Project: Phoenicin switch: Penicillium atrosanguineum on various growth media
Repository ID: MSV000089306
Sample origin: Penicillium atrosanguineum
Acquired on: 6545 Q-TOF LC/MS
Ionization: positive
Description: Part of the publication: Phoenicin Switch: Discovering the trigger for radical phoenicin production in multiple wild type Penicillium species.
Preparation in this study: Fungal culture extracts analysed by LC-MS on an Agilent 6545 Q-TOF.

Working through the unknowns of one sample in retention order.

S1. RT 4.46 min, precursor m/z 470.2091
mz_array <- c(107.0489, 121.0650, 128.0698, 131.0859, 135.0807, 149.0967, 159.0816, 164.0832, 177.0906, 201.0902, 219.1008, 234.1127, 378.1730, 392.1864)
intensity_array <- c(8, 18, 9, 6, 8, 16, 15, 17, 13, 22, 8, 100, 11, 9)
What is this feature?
Fragments with one fitting formula: 149.0967 C10H13O+, 135.0807 C9H11O+, 131.0859 C10H11+, 121.0650 C8H9O+. Ranked ion formulas (unconfirmed): C25H32N3O4S+, score 0.30. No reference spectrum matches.

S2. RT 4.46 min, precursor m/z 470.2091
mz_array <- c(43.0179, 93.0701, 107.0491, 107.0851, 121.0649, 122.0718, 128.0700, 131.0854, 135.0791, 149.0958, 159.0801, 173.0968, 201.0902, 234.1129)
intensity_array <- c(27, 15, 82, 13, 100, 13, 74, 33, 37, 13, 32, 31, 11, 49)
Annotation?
Fragments with one fitting formula: 131.0854 C10H11+, 107.0851 C8H11+, 93.0701 C7H9+, 43.0179 C2H3O+. Ranked ion formulas (unconfirmed): C25H32N3O4S+, score 0.10. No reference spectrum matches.

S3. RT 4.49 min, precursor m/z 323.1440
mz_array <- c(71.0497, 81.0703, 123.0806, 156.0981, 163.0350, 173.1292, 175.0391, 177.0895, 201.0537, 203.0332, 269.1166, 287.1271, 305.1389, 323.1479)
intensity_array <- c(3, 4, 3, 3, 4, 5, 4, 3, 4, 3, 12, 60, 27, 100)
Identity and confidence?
Fragments with one fitting formula: 123.0806 C8H11O+, 81.0703 C6H9+. Formula: undetermined. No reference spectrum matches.

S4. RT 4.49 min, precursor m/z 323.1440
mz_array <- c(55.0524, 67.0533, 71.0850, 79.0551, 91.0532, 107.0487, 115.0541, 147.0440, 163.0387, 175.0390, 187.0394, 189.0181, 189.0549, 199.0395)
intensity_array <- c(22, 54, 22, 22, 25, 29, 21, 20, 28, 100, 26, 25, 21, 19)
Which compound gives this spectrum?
Fragments with one fitting formula: 115.0541 C9H7+, 79.0551 C6H7+, 71.0850 C5H11+. Formula: undetermined. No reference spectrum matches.

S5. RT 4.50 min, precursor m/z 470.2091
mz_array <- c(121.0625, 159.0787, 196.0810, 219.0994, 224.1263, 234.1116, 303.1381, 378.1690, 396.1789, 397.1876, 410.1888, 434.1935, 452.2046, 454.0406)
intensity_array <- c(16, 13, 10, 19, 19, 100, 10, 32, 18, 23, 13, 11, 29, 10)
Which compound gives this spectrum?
Mass differences fit C2H4O2 to 410.1888. Formula: undetermined. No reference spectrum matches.

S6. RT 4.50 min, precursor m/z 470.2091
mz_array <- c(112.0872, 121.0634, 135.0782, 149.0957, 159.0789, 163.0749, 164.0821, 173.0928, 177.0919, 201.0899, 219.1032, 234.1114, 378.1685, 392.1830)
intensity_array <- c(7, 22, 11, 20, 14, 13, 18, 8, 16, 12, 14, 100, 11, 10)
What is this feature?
Ranked ion formulas (unconfirmed): C25H32N3O4S+, score 0.42. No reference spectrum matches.

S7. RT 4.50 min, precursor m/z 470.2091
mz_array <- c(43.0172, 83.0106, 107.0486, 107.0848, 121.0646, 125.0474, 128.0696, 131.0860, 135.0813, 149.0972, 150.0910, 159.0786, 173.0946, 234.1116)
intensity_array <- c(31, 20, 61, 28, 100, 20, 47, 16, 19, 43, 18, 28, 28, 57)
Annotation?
Fragments with one fitting formula: 135.0813 C9H11O+, 131.0860 C10H11+, 107.0848 C8H11+, 43.0172 C2H3O+. Ranked ion formulas (unconfirmed): C25H32N3O4S+, score 0.12. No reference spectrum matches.

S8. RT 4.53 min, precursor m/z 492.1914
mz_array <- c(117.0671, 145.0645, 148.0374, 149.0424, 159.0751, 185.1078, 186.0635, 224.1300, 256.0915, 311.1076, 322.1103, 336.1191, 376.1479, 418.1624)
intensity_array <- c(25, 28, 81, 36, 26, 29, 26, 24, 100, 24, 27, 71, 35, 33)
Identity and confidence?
Formula: undetermined. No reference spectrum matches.

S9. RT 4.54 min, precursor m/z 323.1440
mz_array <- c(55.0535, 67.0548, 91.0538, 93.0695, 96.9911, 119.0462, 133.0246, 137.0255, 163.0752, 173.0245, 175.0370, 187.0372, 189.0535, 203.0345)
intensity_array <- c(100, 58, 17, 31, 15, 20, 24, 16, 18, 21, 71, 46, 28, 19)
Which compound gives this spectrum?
Fragments with one fitting formula: 93.0695 C7H9+, 91.0538 C7H7+, 67.0548 C5H7+, 55.0535 C4H7+. Formula: undetermined. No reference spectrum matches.

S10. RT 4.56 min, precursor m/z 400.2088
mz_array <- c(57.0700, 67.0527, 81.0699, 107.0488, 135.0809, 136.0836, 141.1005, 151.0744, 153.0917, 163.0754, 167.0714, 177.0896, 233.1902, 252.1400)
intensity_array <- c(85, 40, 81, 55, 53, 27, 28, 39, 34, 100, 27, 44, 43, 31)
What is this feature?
Fragments with one fitting formula: 153.0917 C9H13O2+, 135.0809 C9H11O+, 81.0699 C6H9+, 57.0700 C4H9+. Formula: undetermined. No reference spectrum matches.

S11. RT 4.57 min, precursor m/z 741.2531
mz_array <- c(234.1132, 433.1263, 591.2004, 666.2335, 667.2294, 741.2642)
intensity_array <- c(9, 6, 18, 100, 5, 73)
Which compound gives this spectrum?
Ranked ion formulas (unconfirmed): C29H45N2O20+, score 0.10. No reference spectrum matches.

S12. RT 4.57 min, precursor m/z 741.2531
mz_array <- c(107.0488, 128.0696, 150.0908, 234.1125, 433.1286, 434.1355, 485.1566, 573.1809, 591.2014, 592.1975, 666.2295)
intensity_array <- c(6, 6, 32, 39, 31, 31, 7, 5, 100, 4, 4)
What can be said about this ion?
Ranked ion formulas (unconfirmed): C29H45N2O20+, score 0.22. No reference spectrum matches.

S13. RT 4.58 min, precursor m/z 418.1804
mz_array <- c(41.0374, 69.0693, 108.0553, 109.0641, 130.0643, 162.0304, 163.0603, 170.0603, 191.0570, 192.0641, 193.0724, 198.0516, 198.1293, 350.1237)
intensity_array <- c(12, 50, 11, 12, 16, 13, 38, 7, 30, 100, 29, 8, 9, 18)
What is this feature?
Fragments with one fitting formula: 130.0643 C9H8N+, 69.0693 C5H9+, 41.0374 C3H5+. Ranked ion formulas (unconfirmed): C17H28N3O9+, score 0.11. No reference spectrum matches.

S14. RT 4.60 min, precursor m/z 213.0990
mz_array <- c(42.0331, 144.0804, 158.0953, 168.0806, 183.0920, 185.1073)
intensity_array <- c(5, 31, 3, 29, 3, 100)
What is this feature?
Likely formula C13H12N2O ([M+H]+, ion C13H13N2O+).
Peak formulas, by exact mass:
- m/z 185.1073 C12H13N2+ (loss of CO)
- m/z 168.0806 C12H10N+ (loss of CH3NO)
- m/z 144.0804 C10H10N+ (loss of C3H3NO)
- m/z 42.0331 C2H4N+ (loss of C11H9NO)

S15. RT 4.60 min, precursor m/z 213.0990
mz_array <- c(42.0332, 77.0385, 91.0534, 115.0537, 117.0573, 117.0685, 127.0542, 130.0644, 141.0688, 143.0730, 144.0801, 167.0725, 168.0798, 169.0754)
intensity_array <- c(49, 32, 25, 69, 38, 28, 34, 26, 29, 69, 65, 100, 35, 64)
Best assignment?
Fragments with one fitting formula: 144.0801 C10H10N+, 130.0644 C9H8N+, 115.0537 C9H7+, 91.0534 C7H7+, 77.0385 C6H5+, 42.0332 C2H4N+. Formula: undetermined. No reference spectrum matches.

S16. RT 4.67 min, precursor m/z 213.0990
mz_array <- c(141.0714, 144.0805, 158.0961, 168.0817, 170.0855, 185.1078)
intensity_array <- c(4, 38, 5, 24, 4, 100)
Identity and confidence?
Likely formula C13H12N2O ([M+H]+, ion C13H13N2O+).
Peak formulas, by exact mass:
- m/z 185.1078 C12H13N2+ (loss of CO)
- m/z 158.0961 C11H12N+ (loss of C2HNO)
- m/z 144.0805 C10H10N+ (loss of C3H3NO)

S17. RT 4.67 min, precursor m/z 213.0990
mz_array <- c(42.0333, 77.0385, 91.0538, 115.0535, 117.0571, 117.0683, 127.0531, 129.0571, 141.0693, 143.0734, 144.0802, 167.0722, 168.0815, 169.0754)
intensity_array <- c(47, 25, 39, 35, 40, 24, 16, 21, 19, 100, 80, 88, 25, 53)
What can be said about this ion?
Fragments with one fitting formula: 144.0802 C10H10N+, 115.0535 C9H7+, 91.0538 C7H7+, 77.0385 C6H5+, 42.0333 C2H4N+. Formula: undetermined. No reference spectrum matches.

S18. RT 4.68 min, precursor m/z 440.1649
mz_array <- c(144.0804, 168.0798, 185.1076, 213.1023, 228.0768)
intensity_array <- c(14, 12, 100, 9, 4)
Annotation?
Fragments with one fitting formula: 144.0804 C10H10N+. Ranked ion formulas (unconfirmed): C19H26N3O9+, score 0.37. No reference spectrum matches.

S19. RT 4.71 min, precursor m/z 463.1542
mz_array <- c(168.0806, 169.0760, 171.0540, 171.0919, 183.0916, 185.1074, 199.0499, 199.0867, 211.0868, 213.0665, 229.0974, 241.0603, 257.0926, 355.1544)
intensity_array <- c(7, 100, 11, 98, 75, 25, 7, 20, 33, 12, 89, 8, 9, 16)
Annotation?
Ranked ion formulas (unconfirmed): C18H27N2O12+, score 0.34. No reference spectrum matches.

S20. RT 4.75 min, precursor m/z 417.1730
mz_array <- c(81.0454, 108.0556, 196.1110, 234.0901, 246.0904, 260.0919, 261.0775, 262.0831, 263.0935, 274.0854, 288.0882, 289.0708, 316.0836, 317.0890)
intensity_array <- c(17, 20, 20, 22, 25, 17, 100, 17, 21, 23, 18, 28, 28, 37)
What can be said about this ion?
Likely metal adduct ion.

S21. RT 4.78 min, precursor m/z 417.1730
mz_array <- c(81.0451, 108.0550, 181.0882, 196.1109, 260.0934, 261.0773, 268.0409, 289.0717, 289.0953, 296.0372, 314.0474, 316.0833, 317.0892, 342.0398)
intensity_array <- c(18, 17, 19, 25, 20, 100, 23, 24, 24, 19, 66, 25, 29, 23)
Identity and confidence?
Fragments with one fitting formula: 108.0550 C5H6N3+, 81.0451 C4H5N2+. Formula: undetermined. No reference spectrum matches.

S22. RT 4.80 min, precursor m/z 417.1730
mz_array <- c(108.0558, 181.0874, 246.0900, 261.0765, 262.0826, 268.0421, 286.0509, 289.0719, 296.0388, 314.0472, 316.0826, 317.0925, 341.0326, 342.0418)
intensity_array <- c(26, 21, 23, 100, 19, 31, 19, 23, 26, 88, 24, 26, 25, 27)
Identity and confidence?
Formula: undetermined. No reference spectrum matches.

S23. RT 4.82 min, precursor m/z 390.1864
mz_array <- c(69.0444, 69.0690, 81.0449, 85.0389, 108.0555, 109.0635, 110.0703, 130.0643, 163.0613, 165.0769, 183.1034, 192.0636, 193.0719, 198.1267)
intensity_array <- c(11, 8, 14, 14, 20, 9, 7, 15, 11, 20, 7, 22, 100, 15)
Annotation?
Fragments with one fitting formula: 130.0643 C9H8N+, 85.0389 C3H5N2O+, 81.0449 C4H5N2+, 69.0690 C5H9+, 69.0444 C3H5N2+. Formula: undetermined. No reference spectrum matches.

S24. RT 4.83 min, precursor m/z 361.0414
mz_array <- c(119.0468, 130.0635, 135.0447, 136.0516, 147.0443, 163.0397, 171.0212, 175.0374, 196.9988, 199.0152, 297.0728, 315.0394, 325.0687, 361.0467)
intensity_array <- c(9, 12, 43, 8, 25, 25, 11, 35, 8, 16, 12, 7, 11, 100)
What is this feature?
Reads as calcium adduct ion (CaC16H17O5S+).

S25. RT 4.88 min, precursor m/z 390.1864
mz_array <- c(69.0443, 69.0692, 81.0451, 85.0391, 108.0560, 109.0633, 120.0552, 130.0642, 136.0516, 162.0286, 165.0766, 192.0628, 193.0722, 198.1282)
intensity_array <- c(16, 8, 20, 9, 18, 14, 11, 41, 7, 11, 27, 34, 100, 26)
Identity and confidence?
Fragments with one fitting formula: 85.0391 C3H5N2O+, 81.0451 C4H5N2+, 69.0692 C5H9+, 69.0443 C3H5N2+. Formula: undetermined. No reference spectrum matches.

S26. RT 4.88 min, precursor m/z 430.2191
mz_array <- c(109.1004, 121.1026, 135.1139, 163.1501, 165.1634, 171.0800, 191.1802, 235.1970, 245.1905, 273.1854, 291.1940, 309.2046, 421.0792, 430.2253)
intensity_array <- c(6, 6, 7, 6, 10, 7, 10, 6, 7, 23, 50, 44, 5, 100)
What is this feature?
Fragments with one fitting formula: 165.1634 C12H21+, 109.1004 C8H13+. Formula: undetermined. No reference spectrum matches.

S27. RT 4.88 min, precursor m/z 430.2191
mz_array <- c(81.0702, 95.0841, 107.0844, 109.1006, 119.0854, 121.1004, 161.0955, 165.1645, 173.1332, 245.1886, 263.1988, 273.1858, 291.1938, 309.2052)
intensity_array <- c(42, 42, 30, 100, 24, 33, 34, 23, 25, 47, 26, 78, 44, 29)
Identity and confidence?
Fragments with one fitting formula: 173.1332 C13H17+, 165.1645 C12H21+, 121.1004 C9H13+, 119.0854 C9H11+, 109.1006 C8H13+, 81.0702 C6H9+. Ranked ion formulas (unconfirmed): C19H32N3O8+, score 0.13. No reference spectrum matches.

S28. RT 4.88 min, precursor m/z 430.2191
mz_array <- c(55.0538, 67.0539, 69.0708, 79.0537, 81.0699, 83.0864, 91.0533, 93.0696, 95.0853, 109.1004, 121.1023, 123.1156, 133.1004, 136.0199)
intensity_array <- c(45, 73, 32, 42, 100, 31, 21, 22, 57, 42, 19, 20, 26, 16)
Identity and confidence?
Fragments with one fitting formula: 133.1004 C10H13+, 109.1004 C8H13+, 95.0853 C7H11+, 93.0696 C7H9+, 83.0864 C6H11+, 81.0699 C6H9+, 79.0537 C6H7+, 69.0708 C5H9+, 67.0539 C5H7+, 55.0538 C4H7+. Formula: undetermined. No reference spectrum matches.

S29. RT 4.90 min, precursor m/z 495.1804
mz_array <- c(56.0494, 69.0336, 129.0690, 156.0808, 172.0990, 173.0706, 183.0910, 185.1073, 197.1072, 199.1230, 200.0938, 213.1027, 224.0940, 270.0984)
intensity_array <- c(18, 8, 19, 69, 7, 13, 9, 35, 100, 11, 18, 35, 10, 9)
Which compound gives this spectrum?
Fragments with one fitting formula: 156.0808 C11H10N+, 129.0690 C10H9+, 56.0494 C3H6N+. Ranked ion formulas (unconfirmed): C19H31N2O13+, score 0.20. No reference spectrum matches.
